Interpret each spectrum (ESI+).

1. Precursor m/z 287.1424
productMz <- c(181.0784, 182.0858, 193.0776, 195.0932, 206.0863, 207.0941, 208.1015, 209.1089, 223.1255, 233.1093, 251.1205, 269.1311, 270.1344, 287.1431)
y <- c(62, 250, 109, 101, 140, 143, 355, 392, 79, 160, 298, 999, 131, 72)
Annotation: Probably not a sample metabolite as such: calcium adduct ion, CaC15H23N2O+. Observed at 3.1 min.

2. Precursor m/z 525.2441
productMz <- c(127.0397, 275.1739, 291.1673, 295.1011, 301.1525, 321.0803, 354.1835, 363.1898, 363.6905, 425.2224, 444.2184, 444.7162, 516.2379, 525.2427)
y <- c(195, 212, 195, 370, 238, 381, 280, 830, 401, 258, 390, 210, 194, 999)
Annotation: Neutral losses: C6H10O5 to 363.1898. Fragments with one fitting formula: 127.0397 C6H7O3+. Observed at 3.1 min.

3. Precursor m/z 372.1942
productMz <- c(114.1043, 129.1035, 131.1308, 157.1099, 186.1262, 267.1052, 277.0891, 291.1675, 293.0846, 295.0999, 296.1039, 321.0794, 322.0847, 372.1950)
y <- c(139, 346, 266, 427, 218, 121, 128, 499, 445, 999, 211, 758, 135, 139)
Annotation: Fragments with one fitting formula: 129.1035 C6H13N2O+. Observed at 3.1 min.

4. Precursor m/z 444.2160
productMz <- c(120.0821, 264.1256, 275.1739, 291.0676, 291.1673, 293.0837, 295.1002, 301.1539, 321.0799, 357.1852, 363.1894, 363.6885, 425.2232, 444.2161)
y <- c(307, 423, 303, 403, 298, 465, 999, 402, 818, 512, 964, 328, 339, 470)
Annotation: Unknown. Observed at 3.1 min.

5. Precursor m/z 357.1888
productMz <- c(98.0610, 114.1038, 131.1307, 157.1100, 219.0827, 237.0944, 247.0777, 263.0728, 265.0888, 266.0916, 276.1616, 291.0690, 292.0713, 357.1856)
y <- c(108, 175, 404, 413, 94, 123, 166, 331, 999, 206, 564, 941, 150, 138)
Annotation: Fragments with one fitting formula: 98.0610 C5H8NO+. Observed at 3.2 min.

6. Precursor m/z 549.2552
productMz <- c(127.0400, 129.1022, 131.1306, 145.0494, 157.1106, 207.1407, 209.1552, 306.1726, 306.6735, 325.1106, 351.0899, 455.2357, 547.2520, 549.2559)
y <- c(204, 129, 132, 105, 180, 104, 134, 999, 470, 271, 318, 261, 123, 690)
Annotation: No confident match or formula. Observed at 3.2 min.

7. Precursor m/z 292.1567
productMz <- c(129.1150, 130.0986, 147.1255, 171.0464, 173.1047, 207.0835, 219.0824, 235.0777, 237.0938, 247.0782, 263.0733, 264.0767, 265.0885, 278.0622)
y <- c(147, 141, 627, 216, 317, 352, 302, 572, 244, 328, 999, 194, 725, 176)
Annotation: Unknown. Observed at 3.2 min.

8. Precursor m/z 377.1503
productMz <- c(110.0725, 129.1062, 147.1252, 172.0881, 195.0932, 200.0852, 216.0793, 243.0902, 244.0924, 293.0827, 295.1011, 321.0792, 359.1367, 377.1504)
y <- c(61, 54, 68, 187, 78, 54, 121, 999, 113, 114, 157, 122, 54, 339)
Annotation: Fragments with one fitting formula: 147.1252 C5H15N4O+. Formula candidates: C19H25N2O4S+, score 0.11. Observed at 3.3 min.

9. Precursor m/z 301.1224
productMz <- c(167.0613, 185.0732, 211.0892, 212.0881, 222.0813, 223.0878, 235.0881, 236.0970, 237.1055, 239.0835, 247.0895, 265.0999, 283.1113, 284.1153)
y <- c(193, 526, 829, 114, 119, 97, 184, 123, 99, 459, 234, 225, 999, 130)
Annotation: Neutral losses: H2O to 283.1113, 2 H2O to 265.0999, 3 H2O to 247.0895. Formula candidates: C13H21N2O4S+, score 0.23. Observed at 3.3 min.

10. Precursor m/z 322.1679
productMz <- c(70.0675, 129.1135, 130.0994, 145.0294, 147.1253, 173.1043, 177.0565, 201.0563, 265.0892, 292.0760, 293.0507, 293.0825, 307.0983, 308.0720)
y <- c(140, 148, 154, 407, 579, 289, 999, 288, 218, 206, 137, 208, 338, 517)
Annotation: Unknown. Observed at 3.3 min.

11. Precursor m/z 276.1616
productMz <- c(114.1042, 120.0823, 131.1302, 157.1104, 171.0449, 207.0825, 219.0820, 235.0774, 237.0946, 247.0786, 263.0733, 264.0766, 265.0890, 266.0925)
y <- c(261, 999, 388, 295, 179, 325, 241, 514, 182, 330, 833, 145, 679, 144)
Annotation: Fragments with one fitting formula: 131.1302 C5H15N4+. Observed at 3.3 min.

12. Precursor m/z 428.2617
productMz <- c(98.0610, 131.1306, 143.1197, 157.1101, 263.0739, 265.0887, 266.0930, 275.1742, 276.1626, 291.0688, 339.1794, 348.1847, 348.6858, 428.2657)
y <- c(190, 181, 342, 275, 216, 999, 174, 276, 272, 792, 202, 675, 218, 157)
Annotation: Fragments with one fitting formula: 98.0610 C5H8NO+. Observed at 3.3 min.

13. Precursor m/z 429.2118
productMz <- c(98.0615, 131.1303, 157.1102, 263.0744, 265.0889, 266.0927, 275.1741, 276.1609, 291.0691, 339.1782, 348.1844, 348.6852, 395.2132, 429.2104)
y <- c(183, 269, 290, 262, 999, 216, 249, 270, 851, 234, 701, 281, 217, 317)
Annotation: Fragments with one fitting formula: 131.1303 C5H15N4+. Observed at 3.3 min.

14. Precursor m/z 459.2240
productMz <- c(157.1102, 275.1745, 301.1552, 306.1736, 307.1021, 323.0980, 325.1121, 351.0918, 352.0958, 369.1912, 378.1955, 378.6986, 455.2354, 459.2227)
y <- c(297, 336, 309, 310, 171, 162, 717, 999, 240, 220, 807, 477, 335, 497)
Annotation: Unknown. Observed at 3.4 min.

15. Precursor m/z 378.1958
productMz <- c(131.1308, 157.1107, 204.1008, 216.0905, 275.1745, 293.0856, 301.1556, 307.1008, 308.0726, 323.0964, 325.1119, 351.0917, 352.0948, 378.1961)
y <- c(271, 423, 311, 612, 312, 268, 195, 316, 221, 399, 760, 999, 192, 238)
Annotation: Reads as metal adduct ion. Observed at 3.5 min.

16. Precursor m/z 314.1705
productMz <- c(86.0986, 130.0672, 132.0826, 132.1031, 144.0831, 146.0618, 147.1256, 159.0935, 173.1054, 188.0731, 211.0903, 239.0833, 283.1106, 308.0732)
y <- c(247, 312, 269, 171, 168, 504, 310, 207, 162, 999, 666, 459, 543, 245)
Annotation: Fragments with one fitting formula: 132.1031 C6H14NO2+. Observed at 3.5 min.

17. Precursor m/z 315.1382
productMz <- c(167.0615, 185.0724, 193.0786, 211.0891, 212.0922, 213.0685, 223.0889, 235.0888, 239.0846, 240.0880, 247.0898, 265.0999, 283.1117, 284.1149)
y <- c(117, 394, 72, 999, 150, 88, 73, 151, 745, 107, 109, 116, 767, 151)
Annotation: Reads as metal adduct ion. Observed at 3.6 min.

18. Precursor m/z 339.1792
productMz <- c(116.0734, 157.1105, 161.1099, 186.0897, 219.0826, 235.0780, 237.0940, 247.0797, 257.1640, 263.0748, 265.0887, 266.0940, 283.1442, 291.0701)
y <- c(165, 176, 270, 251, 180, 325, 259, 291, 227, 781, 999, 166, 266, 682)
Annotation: Unassigned. Observed at 3.6 min.

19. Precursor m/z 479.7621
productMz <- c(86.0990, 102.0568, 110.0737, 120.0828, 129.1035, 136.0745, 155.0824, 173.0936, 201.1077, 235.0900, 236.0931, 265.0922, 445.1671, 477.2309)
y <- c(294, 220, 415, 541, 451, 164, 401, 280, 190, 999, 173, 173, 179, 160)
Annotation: No confident match or formula. Observed at 3.6 min.

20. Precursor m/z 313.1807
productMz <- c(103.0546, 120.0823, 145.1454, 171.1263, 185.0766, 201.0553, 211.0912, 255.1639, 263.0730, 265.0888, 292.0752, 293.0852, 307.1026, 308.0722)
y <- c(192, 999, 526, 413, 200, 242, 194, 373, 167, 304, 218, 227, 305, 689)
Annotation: Fragments with one fitting formula: 145.1454 C6H17N4+, 103.0546 C8H7+. Observed at 3.6 min.

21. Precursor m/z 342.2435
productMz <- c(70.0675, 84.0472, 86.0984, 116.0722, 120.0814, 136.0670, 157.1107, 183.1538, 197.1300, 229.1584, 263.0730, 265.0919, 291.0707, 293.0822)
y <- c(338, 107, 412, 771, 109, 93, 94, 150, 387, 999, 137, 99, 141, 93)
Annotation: Ion formula probably C22H32NO2+. Much of the strong signal is not assigned to this ion. Observed at 3.6 min.

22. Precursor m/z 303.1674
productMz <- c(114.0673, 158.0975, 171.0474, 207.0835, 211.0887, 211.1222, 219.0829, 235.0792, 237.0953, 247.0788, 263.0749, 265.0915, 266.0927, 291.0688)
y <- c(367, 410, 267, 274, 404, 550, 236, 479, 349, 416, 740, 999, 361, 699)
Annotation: Not annotated. Observed at 3.6 min.

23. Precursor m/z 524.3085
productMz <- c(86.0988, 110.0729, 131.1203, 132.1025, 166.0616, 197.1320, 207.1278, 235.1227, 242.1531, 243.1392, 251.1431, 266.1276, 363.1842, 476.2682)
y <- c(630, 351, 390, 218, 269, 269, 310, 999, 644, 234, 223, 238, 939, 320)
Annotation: Fragments with one fitting formula: 132.1025 C6H14NO2+. Observed at 3.6 min.

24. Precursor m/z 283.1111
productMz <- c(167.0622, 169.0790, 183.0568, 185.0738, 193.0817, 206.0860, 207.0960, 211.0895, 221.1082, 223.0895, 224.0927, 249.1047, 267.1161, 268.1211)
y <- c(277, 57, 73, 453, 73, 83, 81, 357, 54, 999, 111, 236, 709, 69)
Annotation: Neutral losses: C2H4O2 to 223.0895. Formula candidates: C13H19N2O3S+, score 0.82. If right, neutral C13H18N2O3S, [M+H]+. Assuming C13H19N2O3S+: fragments: 223.0895 C11H15N2OS+, 211.0895 C10H15N2OS+, 207.0960 C11H15N2S+, 206.0860 C8H16NO3S+, 185.0738 C8H13N2OS+, 169.0790 C8H13N2S+. Observed at 3.7 min.

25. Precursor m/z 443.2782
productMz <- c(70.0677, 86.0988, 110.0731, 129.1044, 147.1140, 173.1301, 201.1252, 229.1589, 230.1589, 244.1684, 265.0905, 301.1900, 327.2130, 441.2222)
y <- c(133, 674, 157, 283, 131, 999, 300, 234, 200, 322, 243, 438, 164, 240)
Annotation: Unknown. Observed at 3.7 min.

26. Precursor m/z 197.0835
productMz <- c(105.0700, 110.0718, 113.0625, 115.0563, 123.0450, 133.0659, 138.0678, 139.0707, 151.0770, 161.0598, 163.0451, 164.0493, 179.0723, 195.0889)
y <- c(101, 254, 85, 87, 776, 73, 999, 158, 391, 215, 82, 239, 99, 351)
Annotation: Fragments with one fitting formula: 123.0450 C7H7O2+, 105.0700 C8H9+. Observed at 3.7 min.

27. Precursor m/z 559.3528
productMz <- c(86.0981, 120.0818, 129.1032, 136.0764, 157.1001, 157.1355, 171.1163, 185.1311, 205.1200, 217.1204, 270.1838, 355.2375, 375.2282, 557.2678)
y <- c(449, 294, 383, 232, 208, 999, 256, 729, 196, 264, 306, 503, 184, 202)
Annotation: Fragments with one fitting formula: 136.0764 C8H10NO+, 129.1032 C6H13N2O+, 120.0818 C8H10N+. Often a marker: 136.0764 (tyrosine immonium), 120.0818 (phenylalanine immonium); isomers are possible. Observed at 3.7 min.

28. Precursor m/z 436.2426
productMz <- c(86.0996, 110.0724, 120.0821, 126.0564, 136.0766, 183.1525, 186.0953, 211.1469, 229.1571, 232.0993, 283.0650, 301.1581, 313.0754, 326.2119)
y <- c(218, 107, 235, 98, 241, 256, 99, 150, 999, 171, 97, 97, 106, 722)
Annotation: Fragments with one fitting formula: 136.0766 C8H10NO+. Often a marker: 136.0766 (tyrosine immonium); isomers are possible. Observed at 3.8 min.

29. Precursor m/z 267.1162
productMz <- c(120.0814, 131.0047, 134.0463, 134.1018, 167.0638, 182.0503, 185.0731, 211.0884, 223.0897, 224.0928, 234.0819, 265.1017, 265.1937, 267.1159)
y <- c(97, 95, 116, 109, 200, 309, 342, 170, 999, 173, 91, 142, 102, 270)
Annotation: Fragments with one fitting formula: 120.0814 C8H10N+. Formula candidates: C13H19N2O2S+, score 0.25. Observed at 3.8 min.

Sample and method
Source given for the study: food fermentation metagenome
Acquired on: maXis
Preparation in this study: Standard ethanol extraction; C18 reversed-phase UHPLC; Bruker maXis Impact QTOF, positive mode data-dependent MS/MS.
Beverage type: grain/grass
Material: pumpkin beer home brew AS sample
Method: C18 UHPLC, positive mode, maXis Impact
Extract: ethanol
Data set: GFOP - Food - Beverage - plate28 beverage
Keywords: food, beverage, GFOP
Repository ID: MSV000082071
